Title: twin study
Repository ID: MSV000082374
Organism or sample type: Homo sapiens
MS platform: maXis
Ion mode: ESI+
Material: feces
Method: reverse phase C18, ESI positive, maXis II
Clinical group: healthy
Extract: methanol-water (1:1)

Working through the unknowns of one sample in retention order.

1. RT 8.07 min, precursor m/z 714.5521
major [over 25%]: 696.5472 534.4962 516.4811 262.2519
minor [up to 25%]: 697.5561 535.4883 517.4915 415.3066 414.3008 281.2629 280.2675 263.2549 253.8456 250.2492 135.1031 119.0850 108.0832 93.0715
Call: Likely the lipid HexCer 34:2;O3 (C40H75NO9, [M+H]+).

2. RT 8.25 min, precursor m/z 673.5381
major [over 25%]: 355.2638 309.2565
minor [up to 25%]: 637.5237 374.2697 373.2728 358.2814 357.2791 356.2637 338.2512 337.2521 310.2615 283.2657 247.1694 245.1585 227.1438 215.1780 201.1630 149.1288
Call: The ion is C42H73O6+. A better scan would help confirm this.

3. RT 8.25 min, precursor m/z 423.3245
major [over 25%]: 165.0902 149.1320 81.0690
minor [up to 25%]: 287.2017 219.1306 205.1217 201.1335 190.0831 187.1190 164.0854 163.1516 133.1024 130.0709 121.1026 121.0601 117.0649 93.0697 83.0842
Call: Best ion formula, uncertain: C29H43O2+.

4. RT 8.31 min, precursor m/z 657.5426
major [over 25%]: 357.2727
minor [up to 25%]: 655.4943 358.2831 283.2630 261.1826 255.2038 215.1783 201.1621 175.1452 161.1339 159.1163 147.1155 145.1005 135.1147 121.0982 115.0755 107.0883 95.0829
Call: Ion C42H73O5+, likely [M+H]+ of C42H72O5; structure open. Some main peaks are unassigned, so the spectrum may be mixed.

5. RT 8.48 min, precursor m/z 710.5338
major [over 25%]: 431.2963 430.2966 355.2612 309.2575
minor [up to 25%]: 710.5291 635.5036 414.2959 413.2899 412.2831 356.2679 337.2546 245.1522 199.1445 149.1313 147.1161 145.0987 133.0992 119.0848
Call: Ion C44H72NO6+, likely [M+H]+ of C44H71NO6; structure open.

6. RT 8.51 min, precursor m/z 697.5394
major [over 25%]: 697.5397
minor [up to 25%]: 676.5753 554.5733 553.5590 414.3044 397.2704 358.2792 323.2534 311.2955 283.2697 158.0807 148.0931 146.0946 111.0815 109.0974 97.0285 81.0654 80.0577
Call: Fragments with one fitting formula: 158.0807 C7H12NO3+, 97.0285 C5H5O2+.

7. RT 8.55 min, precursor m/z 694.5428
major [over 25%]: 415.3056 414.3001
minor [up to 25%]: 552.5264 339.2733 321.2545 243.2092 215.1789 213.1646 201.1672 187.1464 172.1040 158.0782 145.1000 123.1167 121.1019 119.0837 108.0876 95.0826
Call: [M+H-H2O]+ of C44H73NO6; a weak lead is CCCCCC=CCC=CCCCCCCCC(=O)OC1CCC2(C)C(CCC3C2CC(O)C2(C)C(C(C)CCC(=O)NCC(=O)O)CCC32)C1 or something close to it.
Fragment ions: 145.1000 C11H13+; 215.1789 C16H23+; 243.2092 C18H27+; 414.3001 C26H40NO3+
Chance of each structure for C44H73NO6 [M+H-H2O]+: CCCCCC=CCC=CCCCCCCCC(=O)OC1CCC2(C)C(CCC3C2CC(O)C2(C)C(C(C)CCC(=O)NCC(=O)O)CCC32)C1: 0.60; something else: 0.40

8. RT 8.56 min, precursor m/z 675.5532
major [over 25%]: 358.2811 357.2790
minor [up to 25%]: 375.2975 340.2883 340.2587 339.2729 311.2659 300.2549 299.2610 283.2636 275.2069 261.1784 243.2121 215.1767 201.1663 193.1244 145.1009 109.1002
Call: Best ion formula, uncertain: C42H75O6+. A better scan would help confirm this.
Fragment ions: 109.1002 C8H13+; 145.1009 C11H13+; 357.2790 C24H37O2+

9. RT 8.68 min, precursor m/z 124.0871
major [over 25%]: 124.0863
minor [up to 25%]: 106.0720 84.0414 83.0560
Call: Best ion formula, uncertain: C6H10N3+.

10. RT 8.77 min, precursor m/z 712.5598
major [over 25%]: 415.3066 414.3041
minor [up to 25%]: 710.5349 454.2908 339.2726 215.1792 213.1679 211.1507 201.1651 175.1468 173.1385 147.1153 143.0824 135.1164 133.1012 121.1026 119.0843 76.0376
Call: Fragments with one fitting formula: 147.1153 C11H15+, 135.1164 C10H15+, 133.1012 C10H13+, 119.0843 C9H11+.

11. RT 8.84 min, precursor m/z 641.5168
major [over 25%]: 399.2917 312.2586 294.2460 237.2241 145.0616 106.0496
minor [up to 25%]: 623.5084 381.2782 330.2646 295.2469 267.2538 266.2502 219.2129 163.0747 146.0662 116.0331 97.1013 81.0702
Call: Fragments with one fitting formula: 116.0331 C4H6NO3+, 106.0496 C3H8NO3+, 97.1013 C7H13+, 81.0702 C6H9+.

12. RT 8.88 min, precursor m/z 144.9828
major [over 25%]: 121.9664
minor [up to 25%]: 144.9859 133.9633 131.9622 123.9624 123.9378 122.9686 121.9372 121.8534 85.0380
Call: Likely inorganic or metal-containing ion.

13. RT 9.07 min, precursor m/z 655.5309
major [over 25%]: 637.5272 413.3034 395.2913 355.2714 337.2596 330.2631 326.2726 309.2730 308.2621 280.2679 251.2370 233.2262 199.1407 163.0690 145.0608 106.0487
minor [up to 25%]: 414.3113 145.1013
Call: Best ion formula, uncertain: C42H71O5+. A better scan would help confirm this. Some main peaks are unassigned, so the spectrum may be mixed.

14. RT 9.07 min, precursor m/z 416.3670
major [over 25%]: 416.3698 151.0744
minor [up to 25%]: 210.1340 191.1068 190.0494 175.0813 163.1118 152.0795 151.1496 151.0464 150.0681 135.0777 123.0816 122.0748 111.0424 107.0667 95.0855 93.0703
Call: Fragments with one fitting formula: 163.1118 C11H15O+, 95.0855 C7H11+, 93.0703 C7H9+.

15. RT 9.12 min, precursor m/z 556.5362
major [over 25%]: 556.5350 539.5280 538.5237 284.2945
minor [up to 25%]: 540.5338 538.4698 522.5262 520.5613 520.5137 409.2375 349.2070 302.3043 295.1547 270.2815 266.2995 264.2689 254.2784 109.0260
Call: Mass differences fit H2O to 538.5237, 2 H2O to 520.5137.

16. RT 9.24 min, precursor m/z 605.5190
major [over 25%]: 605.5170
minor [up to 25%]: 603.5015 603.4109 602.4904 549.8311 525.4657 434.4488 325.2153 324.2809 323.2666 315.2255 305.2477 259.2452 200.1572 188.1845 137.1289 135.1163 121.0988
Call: Best ion formula, uncertain: C37H70N2O2P+. A better scan would help confirm this.

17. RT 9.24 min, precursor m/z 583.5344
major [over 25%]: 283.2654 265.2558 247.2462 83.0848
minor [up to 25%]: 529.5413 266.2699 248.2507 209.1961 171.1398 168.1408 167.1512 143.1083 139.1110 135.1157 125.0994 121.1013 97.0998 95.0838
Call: Fragments with one fitting formula: 135.1157 C10H15+, 121.1013 C9H13+, 97.0998 C7H13+, 83.0848 C6H11+.

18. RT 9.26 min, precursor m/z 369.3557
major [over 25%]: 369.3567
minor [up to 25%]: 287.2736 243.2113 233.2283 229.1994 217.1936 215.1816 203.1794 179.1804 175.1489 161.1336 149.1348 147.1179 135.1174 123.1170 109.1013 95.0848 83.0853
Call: Fragments with one fitting formula: 123.1170 C9H15+, 109.1013 C8H13+, 95.0848 C7H11+, 83.0853 C6H11+.

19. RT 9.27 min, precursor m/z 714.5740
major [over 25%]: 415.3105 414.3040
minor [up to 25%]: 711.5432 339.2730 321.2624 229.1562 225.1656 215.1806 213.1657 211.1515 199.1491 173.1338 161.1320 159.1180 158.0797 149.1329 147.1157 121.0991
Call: Fragments with one fitting formula: 161.1320 C12H17+, 147.1157 C11H15+.

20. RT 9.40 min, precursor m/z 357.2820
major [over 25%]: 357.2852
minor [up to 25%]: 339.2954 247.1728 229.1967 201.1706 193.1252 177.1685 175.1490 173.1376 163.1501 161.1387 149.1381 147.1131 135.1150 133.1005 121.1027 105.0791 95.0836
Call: Fragments with one fitting formula: 173.1376 C7H17N4O+, 161.1387 C6H17N4O+, 149.1381 C5H17N4O+, 133.1005 C10H13+.

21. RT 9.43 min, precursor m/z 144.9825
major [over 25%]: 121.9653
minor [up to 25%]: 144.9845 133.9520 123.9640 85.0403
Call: Best ion formula, uncertain: C5H2N2NaS+. Some main peaks are unassigned, so the spectrum may be mixed.

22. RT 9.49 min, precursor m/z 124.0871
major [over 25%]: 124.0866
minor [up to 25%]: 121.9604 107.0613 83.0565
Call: The ion is C6H10N3+. A better scan would help confirm this.

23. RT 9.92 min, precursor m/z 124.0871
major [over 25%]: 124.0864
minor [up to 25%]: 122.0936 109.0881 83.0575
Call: Best ion formula, uncertain: C6H10N3+.

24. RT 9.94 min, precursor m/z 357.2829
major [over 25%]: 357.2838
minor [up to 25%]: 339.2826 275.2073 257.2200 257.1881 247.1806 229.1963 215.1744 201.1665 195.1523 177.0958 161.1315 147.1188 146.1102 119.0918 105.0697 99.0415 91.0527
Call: Fragments with one fitting formula: 105.0697 C8H9+.

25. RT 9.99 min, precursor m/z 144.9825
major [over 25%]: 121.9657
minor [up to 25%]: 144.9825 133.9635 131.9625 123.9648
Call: Likely inorganic or metal-containing ion.
